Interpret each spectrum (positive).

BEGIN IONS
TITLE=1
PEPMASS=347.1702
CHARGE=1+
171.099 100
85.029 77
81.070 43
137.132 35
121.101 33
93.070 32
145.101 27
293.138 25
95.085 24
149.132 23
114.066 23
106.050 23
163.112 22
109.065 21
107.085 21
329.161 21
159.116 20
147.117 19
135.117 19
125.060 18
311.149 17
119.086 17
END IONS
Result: Tentative composition C16H27O8+. Another ion of the same compound would help confirm this. (p = 0.78). Elutes at 1.2 min.
Peak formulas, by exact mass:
311.149: C16H23O6+ (2 H2O lost)
293.138: C16H21O5+ (3 H2O lost)
163.112: C11H15O+
159.116: C12H15+
149.132: C11H17+
147.117: C11H15+
145.101: C11H13+
137.132: C10H17+
135.117: C10H15+
125.060: C7H9O2+
121.101: C9H13+
119.086: C9H11+
109.065: C7H9O+
107.085: C8H11+
95.085: C7H11+
93.070: C7H9+
85.029: C4H5O2+
81.070: C6H9+

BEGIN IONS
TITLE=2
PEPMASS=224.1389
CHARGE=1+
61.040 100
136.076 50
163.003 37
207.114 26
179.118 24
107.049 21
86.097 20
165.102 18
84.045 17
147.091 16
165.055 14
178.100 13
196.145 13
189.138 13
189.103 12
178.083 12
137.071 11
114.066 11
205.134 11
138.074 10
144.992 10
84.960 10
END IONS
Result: Tentative composition C11H18N3O2+. (p = 0.78). Elutes at 1.2 min.
Peak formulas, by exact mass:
196.145: C10H18N3O+ (CO lost)
189.103: C11H13N2O+ (H2O + NH3 lost)
179.118: C10H15N2O+ (CH3NO lost)
165.102: C9H13N2O+ (C2H5NO lost)
147.091: C9H11N2+ (C2H7NO2 lost)
137.071: C7H9N2O+ (C4H9NO lost)
136.076: C8H10NO+ (C3H8N2O lost)
114.066: C4H8N3O+
107.049: C7H7O+
86.097: C5H12N+
84.045: C4H6NO+

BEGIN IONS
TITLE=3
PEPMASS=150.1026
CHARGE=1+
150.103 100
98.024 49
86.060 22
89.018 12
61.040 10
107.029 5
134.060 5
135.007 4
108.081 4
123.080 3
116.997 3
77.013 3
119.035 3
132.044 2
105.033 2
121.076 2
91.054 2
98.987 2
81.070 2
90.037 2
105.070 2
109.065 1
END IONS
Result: Ion formula C8H12N3+; adduct and structure open. Another ion of the same compound would help confirm this. Elutes at 1.2 min.

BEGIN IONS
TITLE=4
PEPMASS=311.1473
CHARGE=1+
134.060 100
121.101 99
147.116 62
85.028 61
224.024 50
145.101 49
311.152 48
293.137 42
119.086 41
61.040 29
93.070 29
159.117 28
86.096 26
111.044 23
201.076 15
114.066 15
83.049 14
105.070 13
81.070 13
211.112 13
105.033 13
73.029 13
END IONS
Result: Neutral losses: H2O to 293.137. Fragments with one fitting formula: 159.117 C12H15+, 147.116 C11H15+, 145.101 C11H13+, 121.101 C9H13+, 119.086 C9H11+, 114.066 C4H8N3O+, 111.044 C6H7O2+, 105.070 C8H9+, 93.070 C7H9+, 86.096 C5H12N+, 85.028 C4H5O2+, 83.049 C5H7O+, 81.070 C6H9+, 73.029 C3H5O2+. Possible markers: 86.096 (leucine or isoleucine immonium). Ranked ion formulas (unconfirmed): C15H20N4NaO2+ (score 0.13, explains 91%). Elutes at 1.2 min.

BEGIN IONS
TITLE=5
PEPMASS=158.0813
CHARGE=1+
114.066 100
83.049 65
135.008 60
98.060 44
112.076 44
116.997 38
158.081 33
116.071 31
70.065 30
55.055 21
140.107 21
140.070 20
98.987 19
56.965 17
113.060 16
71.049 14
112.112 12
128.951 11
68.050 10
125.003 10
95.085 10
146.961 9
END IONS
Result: Likely formula C7H11NO3 ([M+H]+, ion C7H12NO3+). Elutes at 1.2 min.

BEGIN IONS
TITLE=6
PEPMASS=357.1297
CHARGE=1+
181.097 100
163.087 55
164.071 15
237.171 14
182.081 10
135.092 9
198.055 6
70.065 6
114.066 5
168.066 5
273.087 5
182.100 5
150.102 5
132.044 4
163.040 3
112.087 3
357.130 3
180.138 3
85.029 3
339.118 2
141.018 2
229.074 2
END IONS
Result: Likely formula C15H17NO8 ([M+NH4]+, ion C15H21N2O8+). A better scan would help confirm this. (p = 0.82). Elutes at 1.2 min.
Peak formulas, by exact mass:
357.130: precursor
273.087: C14H13N2O4+ (CH8O4 lost)
198.055: C12H8NO2+
182.081: C9H12NO3+
181.097: C9H13N2O2+
168.066: C8H10NO3+
164.071: C9H10NO2+
163.087: C9H11N2O+
135.092: C8H11N2+
132.044: C8H6NO+
70.065: C4H8N+
Structure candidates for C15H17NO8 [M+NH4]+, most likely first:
6-Hydroxy-5-methoxyindole glucuronide, COc1cc2cc[nH]c2cc1OC1OC(C(=O)O)C(O)C(O)C1O (0.09)
5-Hydroxy-6-methoxyindole glucuronide, COc1cc2[nH]ccc2cc1OC1OC(C(=O)O)C(O)C(O)C1O (0.03)
other (0.88)

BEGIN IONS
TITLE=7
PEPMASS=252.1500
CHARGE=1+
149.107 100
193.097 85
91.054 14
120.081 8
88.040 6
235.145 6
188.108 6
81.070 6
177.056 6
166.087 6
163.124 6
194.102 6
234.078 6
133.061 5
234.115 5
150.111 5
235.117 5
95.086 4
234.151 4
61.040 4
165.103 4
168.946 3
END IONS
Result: Fragments with one fitting formula: 120.081 C8H10N+, 91.054 C7H7+, 81.070 C6H9+. Elutes at 1.2 min.

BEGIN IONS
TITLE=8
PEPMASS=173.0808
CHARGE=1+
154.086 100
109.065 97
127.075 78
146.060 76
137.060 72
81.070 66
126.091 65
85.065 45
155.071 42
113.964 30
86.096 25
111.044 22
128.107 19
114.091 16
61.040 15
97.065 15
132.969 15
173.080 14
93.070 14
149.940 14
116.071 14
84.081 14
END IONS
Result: Neutral losses: H2O to 155.071, 2 H2O to 137.060, CH2O2 to 127.075, CH2O2 + H2O to 109.065. Fragments with one fitting formula: 155.071 C8H11O3+, 127.075 C7H11O2+, 116.071 C5H10NO2+, 111.044 C6H7O2+, 109.065 C7H9O+, 97.065 C6H9O+, 93.070 C7H9+, 85.065 C5H9O+, 81.070 C6H9+. Elutes at 1.2 min.

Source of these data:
Organism or sample type: Homo sapiens
Acquired on: Q Exactive
Preparation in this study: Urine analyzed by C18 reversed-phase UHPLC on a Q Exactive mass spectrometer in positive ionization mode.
Material: urine
Clinical group: type 1 diabetes
Method: C18 RP-UHPLC positive mode, Q Exactive
Dataset: SEED Grants - - Urine
